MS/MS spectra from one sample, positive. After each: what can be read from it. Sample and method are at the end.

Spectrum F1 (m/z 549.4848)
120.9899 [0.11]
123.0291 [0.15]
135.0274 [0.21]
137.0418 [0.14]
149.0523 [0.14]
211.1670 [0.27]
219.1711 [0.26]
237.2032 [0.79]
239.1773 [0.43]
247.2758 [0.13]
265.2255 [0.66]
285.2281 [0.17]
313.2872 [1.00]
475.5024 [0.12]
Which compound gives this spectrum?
The ion is C35H65O4+. A better scan would help confirm this. RT = 4240 s

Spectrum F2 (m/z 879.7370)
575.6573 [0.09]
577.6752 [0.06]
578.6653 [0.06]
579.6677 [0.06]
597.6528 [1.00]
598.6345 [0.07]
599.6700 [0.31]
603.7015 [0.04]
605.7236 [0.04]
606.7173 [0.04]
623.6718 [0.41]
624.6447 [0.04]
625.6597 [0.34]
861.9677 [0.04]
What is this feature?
The ion is C55H100NaO6+. A better scan would help confirm this. RT = 4240 s

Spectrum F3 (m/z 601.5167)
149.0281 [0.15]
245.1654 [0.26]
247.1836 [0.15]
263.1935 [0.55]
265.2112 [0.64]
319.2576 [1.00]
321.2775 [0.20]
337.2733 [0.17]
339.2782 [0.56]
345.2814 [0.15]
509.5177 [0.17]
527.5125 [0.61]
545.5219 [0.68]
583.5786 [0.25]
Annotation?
Tentative composition C39H69O4+. A better scan would help confirm this. Some main peaks are unassigned, so the spectrum may be mixed. RT = 4244 s

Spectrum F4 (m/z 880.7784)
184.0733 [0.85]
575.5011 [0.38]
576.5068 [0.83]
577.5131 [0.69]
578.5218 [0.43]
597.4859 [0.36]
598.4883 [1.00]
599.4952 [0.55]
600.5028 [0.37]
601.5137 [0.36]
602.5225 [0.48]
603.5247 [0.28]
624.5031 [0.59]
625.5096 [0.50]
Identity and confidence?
No formula scored well. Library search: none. RT = 4244 s

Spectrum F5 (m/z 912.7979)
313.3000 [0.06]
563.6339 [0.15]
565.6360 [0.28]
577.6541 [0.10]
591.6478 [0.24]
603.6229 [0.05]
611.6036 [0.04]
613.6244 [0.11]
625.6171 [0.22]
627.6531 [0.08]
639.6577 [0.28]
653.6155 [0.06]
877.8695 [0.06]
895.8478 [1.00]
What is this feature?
Tentative composition C58H106NO6+. RT = 4245 s

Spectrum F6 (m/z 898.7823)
285.1702 [0.03]
295.2131 [0.03]
313.2483 [0.10]
551.5537 [1.00] <C40H71+>
577.5863 [0.15]
579.5759 [0.30] <C41H73N+•>
597.5511 [0.09]
599.5583 [0.04]
625.5668 [0.29]
863.8120 [0.02]
881.1059 [0.02]
881.7917 [0.39]
What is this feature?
Tentative composition C57H104NO6+. RT = 4249 s

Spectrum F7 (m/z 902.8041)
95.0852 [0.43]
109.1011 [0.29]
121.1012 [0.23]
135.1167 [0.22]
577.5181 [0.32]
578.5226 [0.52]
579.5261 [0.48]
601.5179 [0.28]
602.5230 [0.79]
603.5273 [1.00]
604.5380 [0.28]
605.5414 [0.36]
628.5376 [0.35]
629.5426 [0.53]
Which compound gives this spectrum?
Low-mass fragments fit 135.1167 C10H15+, 121.1012 C9H13+, 109.1011 C8H13+, 95.0852 C7H11+. No formula scored well. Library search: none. RT = 4252 s

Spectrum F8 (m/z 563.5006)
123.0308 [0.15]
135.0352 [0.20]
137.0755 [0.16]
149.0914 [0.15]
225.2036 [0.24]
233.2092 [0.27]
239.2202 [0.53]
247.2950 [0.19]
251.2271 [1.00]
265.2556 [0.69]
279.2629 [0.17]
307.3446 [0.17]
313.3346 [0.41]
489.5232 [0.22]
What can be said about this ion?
The ion is C36H67O4+. A better scan would help confirm this. RT = 4253 s

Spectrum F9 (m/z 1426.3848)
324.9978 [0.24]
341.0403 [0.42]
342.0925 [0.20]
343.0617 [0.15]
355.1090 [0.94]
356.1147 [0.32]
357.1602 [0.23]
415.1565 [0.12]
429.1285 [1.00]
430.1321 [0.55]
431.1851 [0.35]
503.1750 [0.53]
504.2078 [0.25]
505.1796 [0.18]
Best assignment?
Likely siloxane background ion. A better scan would help confirm this. RT = 4254 s

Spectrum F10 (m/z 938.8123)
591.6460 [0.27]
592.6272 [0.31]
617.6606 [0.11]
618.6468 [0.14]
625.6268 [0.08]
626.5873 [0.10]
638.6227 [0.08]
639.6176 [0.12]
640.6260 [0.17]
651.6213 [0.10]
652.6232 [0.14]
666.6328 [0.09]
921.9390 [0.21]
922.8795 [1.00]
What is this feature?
The ion is C60H108NO6+. A better scan would help confirm this. RT = 4255 s

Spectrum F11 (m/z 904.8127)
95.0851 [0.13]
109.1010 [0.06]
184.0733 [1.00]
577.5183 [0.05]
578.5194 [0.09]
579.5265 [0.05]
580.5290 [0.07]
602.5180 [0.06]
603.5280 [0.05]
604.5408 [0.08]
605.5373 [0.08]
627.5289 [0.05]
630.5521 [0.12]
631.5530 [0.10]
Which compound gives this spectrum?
Low-mass fragments fit 109.1010 C8H13+, 95.0851 C7H11+. No formula scored well. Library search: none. RT = 4258 s

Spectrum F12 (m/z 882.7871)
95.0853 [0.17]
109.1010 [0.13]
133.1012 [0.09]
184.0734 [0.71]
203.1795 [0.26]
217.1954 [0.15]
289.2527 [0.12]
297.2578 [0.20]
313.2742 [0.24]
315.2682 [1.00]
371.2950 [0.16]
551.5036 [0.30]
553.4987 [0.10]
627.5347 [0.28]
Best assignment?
Low-mass fragments fit 133.1012 C10H13+, 109.1010 C8H13+, 95.0853 C7H11+. No formula scored well. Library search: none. RT = 4260 s

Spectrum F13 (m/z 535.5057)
95.0853 [0.45] <C7H11+>
97.1010 [1.00] <C7H13+>
107.0854 [0.09] <C8H11+>
109.1010 [0.34] <C8H13+>
111.1167 [0.56] <C8H15+>
121.1011 [0.26] <C9H13+>
123.1168 [0.23] <C9H15+>
125.1326 [0.10] <C9H17+>
135.1169 [0.23] <C10H15+>
137.1325 [0.14] <C10H17+>
149.1326 [0.08] <C11H17+>
211.2057 [0.09] <C14H27O+>
219.2105 [0.09] <C16H27+>
237.2212 [0.14] <C16H29O+>
Annotation?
Tentative composition C35H67O3+. RT = 4260 s

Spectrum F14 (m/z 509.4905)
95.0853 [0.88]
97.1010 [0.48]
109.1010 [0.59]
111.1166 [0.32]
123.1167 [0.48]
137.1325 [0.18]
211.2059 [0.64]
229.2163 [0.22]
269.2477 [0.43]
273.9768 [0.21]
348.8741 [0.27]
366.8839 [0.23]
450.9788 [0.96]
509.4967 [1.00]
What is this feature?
Low-mass fragments fit 137.1325 C10H17+, 123.1167 C9H15+, 111.1166 C8H15+, 109.1010 C8H13+, 97.1010 C7H13+, 95.0853 C7H11+. No formula scored well. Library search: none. RT = 4262 s

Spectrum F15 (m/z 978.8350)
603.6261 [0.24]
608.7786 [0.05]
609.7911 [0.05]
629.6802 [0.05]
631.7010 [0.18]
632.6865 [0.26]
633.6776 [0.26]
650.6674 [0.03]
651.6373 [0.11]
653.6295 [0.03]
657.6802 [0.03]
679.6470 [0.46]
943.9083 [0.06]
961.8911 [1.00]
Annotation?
Tentative composition C63H110NO6+. The selected precursor is its M+2 isotope peak. RT = 4266 s

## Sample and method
Organism: Homo sapiens
Instrument: LTQ Orbitrap Velos
Preparation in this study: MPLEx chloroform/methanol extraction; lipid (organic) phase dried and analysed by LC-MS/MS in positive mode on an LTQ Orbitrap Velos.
Material: Calu-3 2B4 cells
Treatment: icMERS-CoV infection
Time: 0 hours
Method: lipidomics, positive mode
Project: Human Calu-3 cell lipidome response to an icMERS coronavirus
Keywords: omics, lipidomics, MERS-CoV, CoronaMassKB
